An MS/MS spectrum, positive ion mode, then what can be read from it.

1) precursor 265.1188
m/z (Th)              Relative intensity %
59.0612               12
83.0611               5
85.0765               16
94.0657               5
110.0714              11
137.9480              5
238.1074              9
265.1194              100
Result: Ion formula probably C13H17N2O4+. Estimated probability 0.79. Retention time: 11.0 min.
Ranked candidates for C13H16N2O4 [M+H]+: 2-hydroxy-5-(2-piperazin-2-ylacetyl)benzoic acid, O=C(CC1CNCCN1)c1ccc(O)c(C(=O)O)c1 (14%) | 4-(piperazin-2-ylmethyl)benzene-1,3-dicarboxylic acid, O=C(O)c1ccc(CC2CNCCN2)c(C(=O)O)c1 (3%) | not listed (83%)
Peak formulas, by exact mass: 59.0612: C2H7N2+ | 83.0611: C4H7N2+ | 85.0765: C4H9N2+ | 94.0657: C6H8N+ | 238.1074: C12H16NO4+ loss of HCN | 265.1194: precursor

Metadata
Acquired on: Q Exactive Plus
Run type: blank
Title: Swabbing Project Massive Documents data
Accession: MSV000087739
